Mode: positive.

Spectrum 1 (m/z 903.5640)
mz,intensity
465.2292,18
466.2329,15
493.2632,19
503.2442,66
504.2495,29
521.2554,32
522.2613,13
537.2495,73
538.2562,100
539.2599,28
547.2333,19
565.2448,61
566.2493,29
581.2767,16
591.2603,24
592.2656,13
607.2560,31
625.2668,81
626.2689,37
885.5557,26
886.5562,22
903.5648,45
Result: Best ion formula, uncertain: C55H75N4O7+. This scan alone may not settle the call. RT 5.8 min.
Candidates for C55H74N4O7 [M+H]+, with the chance of each: C=Cc1c(C)c2cc3nc(c4c5nc(cc6[nH]c(cc1[nH]2)c(C)c6CC)C(C)=C5C(=O)OC4(O)C(=O)OC)C(CCC(=O)OCC=C(C)CCCC(C)CCCC(C)CCCC(C)C)C3C (0.10); not listed (0.90)
Fragment ions: 903.5648 C55H75N4O7+ precursor; 885.5557 C55H73N4O6+ (H2O lost); 625.2668 C35H37N4O7+; 607.2560 C35H35N4O6+; 591.2603 C35H35N4O5+; 581.2767 C34H37N4O5+; 565.2448 C33H33N4O5+; 547.2333 C33H31N4O4+; 538.2562 C29H36N3O7+; 537.2495 C32H33N4O4+; 493.2632 C36H33N2+; 466.2329 C26H32N3O5+

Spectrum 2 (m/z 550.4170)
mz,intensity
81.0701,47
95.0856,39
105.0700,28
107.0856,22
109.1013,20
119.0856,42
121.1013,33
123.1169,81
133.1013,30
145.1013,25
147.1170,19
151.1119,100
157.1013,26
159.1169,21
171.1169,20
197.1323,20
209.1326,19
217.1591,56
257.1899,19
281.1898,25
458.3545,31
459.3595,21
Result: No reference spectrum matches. No confident formula. By mass alone: 171.1169 C13H15+, 159.1169 C12H15+, 157.1013 C12H13+, 151.1119 C10H15O+, 147.1170 C11H15+, 145.1013 C11H13+, 133.1013 C10H13+, 123.1169 C9H15+, 121.1013 C9H13+, 119.0856 C9H11+, 109.1013 C8H13+, 107.0856 C8H11+, 105.0700 C8H9+, 95.0856 C7H11+, 81.0701 C6H9+. RT 5.8 min.

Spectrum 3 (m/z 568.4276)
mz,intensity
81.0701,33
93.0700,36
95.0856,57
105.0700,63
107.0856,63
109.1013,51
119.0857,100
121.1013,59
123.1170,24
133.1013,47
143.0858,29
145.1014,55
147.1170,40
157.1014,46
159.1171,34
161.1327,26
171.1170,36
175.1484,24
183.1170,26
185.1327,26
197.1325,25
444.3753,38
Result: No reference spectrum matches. Candidate ion formulas, none certain: C36H59NO2P+ (100% of fragment height). By mass alone: 171.1170 C13H15+, 161.1327 C12H17+, 159.1171 C12H15+, 157.1014 C12H13+, 147.1170 C11H15+, 145.1014 C11H13+, 143.0858 C11H11+, 133.1013 C10H13+, 123.1170 C9H15+, 121.1013 C9H13+, 119.0857 C9H11+, 109.1013 C8H13+, 107.0856 C8H11+, 105.0700 C8H9+, 95.0856 C7H11+, 93.0700 C7H9+, 81.0701 C6H9+. RT 5.9 min.

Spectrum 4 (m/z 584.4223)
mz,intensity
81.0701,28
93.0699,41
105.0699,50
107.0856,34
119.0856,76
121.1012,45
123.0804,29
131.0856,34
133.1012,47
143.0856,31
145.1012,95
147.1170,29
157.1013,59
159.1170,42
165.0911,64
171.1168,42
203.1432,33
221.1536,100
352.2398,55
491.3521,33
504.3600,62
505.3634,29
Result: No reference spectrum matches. Candidate ion formulas, none certain: C38H54N3O2+ (96% of fragment height). By mass alone: 171.1168 C13H15+, 159.1170 C12H15+, 157.1013 C12H13+, 147.1170 C11H15+, 145.1012 C11H13+, 143.0856 C11H11+, 133.1012 C10H13+, 131.0856 C10H11+, 121.1012 C9H13+, 119.0856 C9H11+, 107.0856 C8H11+, 105.0699 C8H9+, 93.0699 C7H9+, 81.0701 C6H9+. RT 5.9 min.

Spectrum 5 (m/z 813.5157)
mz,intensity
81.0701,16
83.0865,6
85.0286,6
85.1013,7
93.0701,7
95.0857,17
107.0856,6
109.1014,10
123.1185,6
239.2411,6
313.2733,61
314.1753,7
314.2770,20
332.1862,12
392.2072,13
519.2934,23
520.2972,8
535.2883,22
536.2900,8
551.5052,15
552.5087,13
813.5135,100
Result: Best ion formula, uncertain: C45H74NaO11+. This scan alone may not settle the call. RT 5.9 min.
Fragment ions: 813.5135 C45H74NaO11+ precursor; 551.5052 C35H67O4+; 313.2733 C19H37O3+; 109.1014 C8H13+; 107.0856 C8H11+; 95.0857 C7H11+; 93.0701 C7H9+; 85.1013 C6H13+; 85.0286 C4H5O2+; 83.0865 C6H11+; 81.0701 C6H9+

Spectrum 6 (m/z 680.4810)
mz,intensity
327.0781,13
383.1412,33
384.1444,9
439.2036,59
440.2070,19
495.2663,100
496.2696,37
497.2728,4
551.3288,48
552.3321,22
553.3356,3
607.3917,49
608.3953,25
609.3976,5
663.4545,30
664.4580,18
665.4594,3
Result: [M+NH4]+ of C42H63O4P, probably Tris(2,4-di-tert-butylphenyl)phosphate, CC(C)(C)c1ccc(OP(=O)(Oc2ccc(C(C)(C)C)cc2C(C)(C)C)Oc2ccc(C(C)(C)C)cc2C(C)(C)C)c(C(C)(C)C)c1. Class: Organic phosphoric acids and derivatives. RT 5.9 min.
Candidates for C42H63O4P [M+NH4]+, with the chance of each: Tris(2,4-di-tert-butylphenyl)phosphate, CC(C)(C)c1ccc(OP(=O)(Oc2ccc(C(C)(C)C)cc2C(C)(C)C)Oc2ccc(C(C)(C)C)cc2C(C)(C)C)c(C(C)(C)C)c1 (0.86); not listed (0.14)
Fragment ions: 663.4545 C42H64O4P+ (NH3 lost); 607.3917 C38H56O4P+ (C4H11N lost); 551.3288 C34H48O4P+; 495.2663 C30H40O4P+; 439.2036 C26H32O4P+; 383.1412 C22H24O4P+; 327.0781 C18H16O4P+

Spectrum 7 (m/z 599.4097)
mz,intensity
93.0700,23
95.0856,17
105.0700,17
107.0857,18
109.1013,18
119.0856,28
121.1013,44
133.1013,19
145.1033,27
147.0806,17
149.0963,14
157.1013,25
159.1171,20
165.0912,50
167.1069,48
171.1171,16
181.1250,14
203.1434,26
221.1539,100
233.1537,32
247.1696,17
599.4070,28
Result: Best ion formula, uncertain: C40H55O4+. RT 5.9 min.
Fragment ions: 599.4070 C40H55O4+ precursor; 247.1696 C16H23O2+; 233.1537 C15H21O2+; 221.1539 C14H21O2+; 203.1434 C14H19O+; 171.1171 C13H15+; 167.1069 C10H15O2+; 165.0912 C10H13O2+; 159.1171 C12H15+; 157.1013 C12H13+; 149.0963 C10H13O+; 147.0806 C10H11O+; 133.1013 C10H13+; 121.1013 C9H13+; 119.0856 C9H11+; 109.1013 C8H13+; 107.0857 C8H11+; 105.0700 C8H9+; 95.0856 C7H11+; 93.0700 C7H9+

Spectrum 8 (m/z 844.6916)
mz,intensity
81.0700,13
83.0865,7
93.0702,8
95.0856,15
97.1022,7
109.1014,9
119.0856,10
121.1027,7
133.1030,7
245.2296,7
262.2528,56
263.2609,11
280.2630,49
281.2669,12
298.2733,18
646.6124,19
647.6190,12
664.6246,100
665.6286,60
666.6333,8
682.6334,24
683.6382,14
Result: A weak lead: HexCer 42:1;O4, C48H93NO10, [M+H]+. RT 5.9 min.
Fragment ions: 682.6334 C42H84NO5+; 664.6246 C42H82NO4+; 646.6124 C42H80NO3+; 298.2733 C18H36NO2+; 280.2630 C18H34NO+; 262.2528 C18H32N+; 119.0856 C9H11+; 109.1014 C8H13+; 97.1022 C7H13+; 95.0856 C7H11+; 93.0702 C7H9+; 83.0865 C6H11+; 81.0700 C6H9+

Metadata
Species: Zea mays
MS platform: Q-Exactive
Preparation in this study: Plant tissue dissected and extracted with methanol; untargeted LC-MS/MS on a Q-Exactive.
Extract: methanol
Treatment: untreated control
Material: corn plant tissue
Title: Corn-Bacillus Interaction V
Keywords: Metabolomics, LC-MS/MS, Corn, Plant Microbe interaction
